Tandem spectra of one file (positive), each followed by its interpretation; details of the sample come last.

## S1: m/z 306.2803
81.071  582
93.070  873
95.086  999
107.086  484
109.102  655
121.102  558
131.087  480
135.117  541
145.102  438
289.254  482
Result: A weak lead: FA 20:3 amide, C20H35NO, [M+H]+. Observed at 8.4 min.
Peaks: m/z 289.254 C20H33O+ (NH3 lost) | m/z 145.102 C11H13+ | m/z 135.117 C10H15+ | m/z 121.102 C9H13+ | m/z 109.102 C8H13+ | m/z 107.086 C8H11+ | m/z 95.086 C7H11+ | m/z 93.070 C7H9+ | m/z 81.071 C6H9+

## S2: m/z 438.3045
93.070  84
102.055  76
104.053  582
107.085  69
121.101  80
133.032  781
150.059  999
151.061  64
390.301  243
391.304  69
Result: A weak lead: FA 20:3 amide of methionine, C25H43NO3S, [M+H]+. Observed at 8.5 min.
Peaks: m/z 390.301 C24H40NO3+ (CH4S lost) | m/z 150.059 C5H12NO2S+ | m/z 133.032 C5H9O2S+ | m/z 121.101 C9H13+ | m/z 107.085 C8H11+ | m/z 104.053 C4H10NS+ | m/z 102.055 C4H8NO2+ | m/z 93.070 C7H9+

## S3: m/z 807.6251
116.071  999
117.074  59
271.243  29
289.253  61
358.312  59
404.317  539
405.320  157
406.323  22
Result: A weak lead: FA 22:4 amide of alanine, C25H41NO3, [2M+H]+. Another ion of the same compound would help confirm this. Observed at 8.5 min.
Peaks: m/z 404.317 C25H42NO3+ | m/z 358.312 C24H40NO+ | m/z 289.253 C20H33O+ | m/z 116.071 C5H10NO2+

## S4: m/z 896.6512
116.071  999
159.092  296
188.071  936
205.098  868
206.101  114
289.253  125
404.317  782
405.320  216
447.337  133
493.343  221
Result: By mass alone: 159.092 C10H11N2+, 116.071 C5H10NO2+. Formula: undetermined. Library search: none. Observed at 8.5 min.

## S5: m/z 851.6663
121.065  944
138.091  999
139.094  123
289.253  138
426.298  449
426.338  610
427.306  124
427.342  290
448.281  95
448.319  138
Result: The ion at 426.338 would be the monomer if this is a proton-bound dimer. By mass alone: 138.091 C8H12NO+, 121.065 C8H9O+. Formula: undetermined. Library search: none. Observed at 8.6 min.

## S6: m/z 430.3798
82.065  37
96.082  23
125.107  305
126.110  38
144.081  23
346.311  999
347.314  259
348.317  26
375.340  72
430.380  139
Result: Ion formula probably C27H48N3O+. Observed at 8.8 min.
Peaks: m/z 430.380 C27H48N3O+ precursor | m/z 346.311 C23H40NO+ (C4H8N2 lost) | m/z 125.107 C7H13N2+

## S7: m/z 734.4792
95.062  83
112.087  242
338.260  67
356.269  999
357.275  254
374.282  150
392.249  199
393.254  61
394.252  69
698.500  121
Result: Neutral losses: HCl to 698.500. By mass alone: 112.087 C5H10N3+. Formula: undetermined. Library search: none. Observed at 9.0 min.

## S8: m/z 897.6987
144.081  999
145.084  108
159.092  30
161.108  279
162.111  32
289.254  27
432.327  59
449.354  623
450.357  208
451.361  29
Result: The ion at 449.354 would be the monomer if this is a proton-bound dimer. By mass alone: 161.108 C10H13N2+. Formula: undetermined. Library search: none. Observed at 9.0 min.

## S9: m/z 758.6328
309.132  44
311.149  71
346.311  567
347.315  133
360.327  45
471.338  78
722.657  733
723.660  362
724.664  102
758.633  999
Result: Neutral losses: HCl to 722.657. Formula: undetermined. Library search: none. Observed at 9.0 min.

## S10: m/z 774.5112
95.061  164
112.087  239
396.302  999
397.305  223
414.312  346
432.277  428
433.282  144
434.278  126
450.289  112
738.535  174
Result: Neutral losses: HCl to 738.535. By mass alone: 112.087 C5H10N3+, 95.061 C5H7N2+. Formula: undetermined. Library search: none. Observed at 9.0 min.

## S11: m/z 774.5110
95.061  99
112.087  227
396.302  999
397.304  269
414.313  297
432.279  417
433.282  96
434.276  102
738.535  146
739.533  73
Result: Neutral losses: HCl to 738.535. By mass alone: 112.087 C5H10N3+, 95.061 C5H7N2+. Formula: undetermined. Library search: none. Observed at 9.1 min.

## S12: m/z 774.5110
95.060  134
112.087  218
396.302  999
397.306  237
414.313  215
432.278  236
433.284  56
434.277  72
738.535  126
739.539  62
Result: Neutral losses: HCl to 738.535. By mass alone: 112.087 C5H10N3+, 95.060 C5H7N2+. Formula: undetermined. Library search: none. Observed at 9.1 min.

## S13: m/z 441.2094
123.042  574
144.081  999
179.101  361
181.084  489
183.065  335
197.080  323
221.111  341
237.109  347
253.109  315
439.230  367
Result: Formula: undetermined. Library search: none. Observed at 9.2 min.

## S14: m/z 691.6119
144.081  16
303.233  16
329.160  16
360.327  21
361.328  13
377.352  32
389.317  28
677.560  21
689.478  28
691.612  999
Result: Formula: undetermined. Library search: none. Observed at 9.3 min.

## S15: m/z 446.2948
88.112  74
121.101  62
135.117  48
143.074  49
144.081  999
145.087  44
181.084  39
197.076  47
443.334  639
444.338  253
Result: By mass alone: 121.101 C9H13+, 88.112 C5H14N+. Formula: undetermined. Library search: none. Observed at 9.3 min.

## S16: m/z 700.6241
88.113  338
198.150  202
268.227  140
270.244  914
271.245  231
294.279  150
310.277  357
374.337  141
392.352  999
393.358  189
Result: By mass alone: 88.113 C5H14N+. Formula: undetermined. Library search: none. Observed at 9.3 min.

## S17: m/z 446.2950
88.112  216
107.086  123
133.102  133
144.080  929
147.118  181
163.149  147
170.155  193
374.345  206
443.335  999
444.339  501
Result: By mass alone: 163.149 C12H19+, 107.086 C8H11+, 88.112 C5H14N+. Formula: undetermined. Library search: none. Observed at 9.3 min.

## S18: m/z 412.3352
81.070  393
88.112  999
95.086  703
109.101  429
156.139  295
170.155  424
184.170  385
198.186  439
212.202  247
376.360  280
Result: By mass alone: 156.139 C9H18NO+, 109.101 C8H13+, 95.086 C7H11+, 88.112 C5H14N+, 81.070 C6H9+. Formula: undetermined. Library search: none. Observed at 9.4 min.

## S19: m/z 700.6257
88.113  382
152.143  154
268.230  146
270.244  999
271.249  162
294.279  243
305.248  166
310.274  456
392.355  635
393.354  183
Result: By mass alone: 152.143 C10H18N+. Formula: undetermined. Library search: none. Observed at 9.5 min.

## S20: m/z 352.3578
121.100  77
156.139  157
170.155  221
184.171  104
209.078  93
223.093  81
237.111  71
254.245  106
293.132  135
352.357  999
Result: [M+H]+ of C23H45NO; probably amylamine-C18:1, CCCCCCCCC=CCCCCCCCC(=O)NCCCCC or a near isomer. Observed at 9.6 min.

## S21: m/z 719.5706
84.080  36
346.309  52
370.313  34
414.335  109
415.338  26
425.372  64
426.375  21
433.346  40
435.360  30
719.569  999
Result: By mass alone: 84.080 C5H10N+. Formula: undetermined. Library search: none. Observed at 9.6 min.

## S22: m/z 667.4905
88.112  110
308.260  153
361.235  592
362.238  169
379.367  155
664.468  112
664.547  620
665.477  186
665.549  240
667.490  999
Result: By mass alone: 88.112 C5H14N+. Formula: undetermined. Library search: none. Observed at 9.6 min.

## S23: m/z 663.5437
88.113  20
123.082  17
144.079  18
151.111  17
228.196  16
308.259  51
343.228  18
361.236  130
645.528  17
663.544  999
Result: Formula: undetermined. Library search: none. Observed at 9.6 min.

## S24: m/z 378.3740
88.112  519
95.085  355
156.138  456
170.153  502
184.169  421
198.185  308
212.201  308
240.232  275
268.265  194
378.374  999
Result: [M+H]+ of C25H47NO; a weak lead is N-heptyloctadeca-9,12-dienamide, CCCCCC=CCC=CCCCCCCCC(=O)NCCCCCCC or something close to it. Class: Fatty Acyls. Observed at 9.7 min.
Peaks: m/z 378.374 C25H48NO+ precursor | m/z 240.232 C15H30NO+ | m/z 212.201 C13H26NO+ | m/z 198.185 C12H24NO+ | m/z 184.169 C11H22NO+ | m/z 170.153 C10H20NO+ | m/z 156.138 C9H18NO+ | m/z 95.085 C7H11+ | m/z 88.112 C5H14N+
Chance of each structure for C25H47NO [M+H]+: 23% N-heptyloctadeca-9,12-dienamide, CCCCCC=CCC=CCCCCCCCC(=O)NCCCCCCC | 11% amylamine-C20:2, CCCCCC=CCC=CCCCCCCCCCC(=O)NCCCCC | 66% other

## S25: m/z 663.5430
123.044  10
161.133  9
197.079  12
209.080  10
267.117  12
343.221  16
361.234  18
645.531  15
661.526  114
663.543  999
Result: Neutral losses: H2O to 645.531. By mass alone: 161.133 C12H17+. Formula: undetermined. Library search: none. Observed at 9.7 min.

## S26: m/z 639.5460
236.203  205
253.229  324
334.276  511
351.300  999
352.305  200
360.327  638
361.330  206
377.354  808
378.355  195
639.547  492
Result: Formula: undetermined. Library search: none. Observed at 9.7 min.

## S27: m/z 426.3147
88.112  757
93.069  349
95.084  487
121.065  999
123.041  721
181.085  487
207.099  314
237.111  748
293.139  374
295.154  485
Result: By mass alone: 121.065 C8H9O+, 88.112 C5H14N+. Formula: undetermined. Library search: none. Observed at 9.9 min.

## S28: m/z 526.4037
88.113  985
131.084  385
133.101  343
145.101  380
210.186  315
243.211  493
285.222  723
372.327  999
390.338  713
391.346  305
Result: Tentative formulas, best first: C30H57NO4P+, score 0.68. The first would be C30H56NO4P as [M+H]+. Under C30H57NO4P+: fragment formulas: 372.327 C25H42NO+, 285.222 C20H29O+, 243.211 C18H27+, 210.186 C13H24NO+, 145.101 C11H13+, 133.101 C10H13+, 88.113 C5H14N+. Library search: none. Observed at 9.9 min.

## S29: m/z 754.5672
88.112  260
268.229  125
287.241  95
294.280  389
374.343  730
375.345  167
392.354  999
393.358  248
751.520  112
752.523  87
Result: By mass alone: 88.112 C5H14N+. Formula: undetermined. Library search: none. Observed at 10.1 min.

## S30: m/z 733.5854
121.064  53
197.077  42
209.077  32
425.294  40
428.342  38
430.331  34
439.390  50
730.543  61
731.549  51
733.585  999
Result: Formula: undetermined. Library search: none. Observed at 10.1 min.

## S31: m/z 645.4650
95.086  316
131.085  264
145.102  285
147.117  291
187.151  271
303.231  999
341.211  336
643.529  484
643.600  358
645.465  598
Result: By mass alone: 147.117 C11H15+, 145.102 C11H13+, 131.085 C10H11+. Formula: undetermined. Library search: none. Observed at 10.2 min.

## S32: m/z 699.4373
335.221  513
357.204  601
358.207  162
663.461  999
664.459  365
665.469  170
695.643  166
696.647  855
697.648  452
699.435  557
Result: Neutral losses: HCl to 663.461. Formula: undetermined. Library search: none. Observed at 10.3 min.

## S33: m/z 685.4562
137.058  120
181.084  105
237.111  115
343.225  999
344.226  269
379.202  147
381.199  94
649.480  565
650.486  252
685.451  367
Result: Neutral losses: HCl to 649.480. Formula: undetermined. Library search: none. Observed at 10.3 min.

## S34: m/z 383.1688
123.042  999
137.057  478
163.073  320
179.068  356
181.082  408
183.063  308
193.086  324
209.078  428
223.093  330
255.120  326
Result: C17H28NaO8+; most likely C17H28O8 as [M+Na]+. No structure assigned. Observed at 10.4 min.
Peaks: m/z 255.120 C11H20NaO5+ | m/z 209.078 C9H14NaO4+ | m/z 193.086 C11H13O3+ | m/z 183.063 C7H12NaO4+ | m/z 179.068 C8H12NaO3+ | m/z 163.073 C8H12NaO2+ | m/z 137.057 C6H10NaO2+ | m/z 123.042 C5H8NaO2+

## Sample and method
Mass spectrometer: maXis
Run details: method: LC-MS/MS positive mode, maXis Q-ToF; run type: standard; material: synthetic N-acyl amide mixture from C20:3 fatty acid
Data set: Synthetic mixtures of acyl amides
Accession: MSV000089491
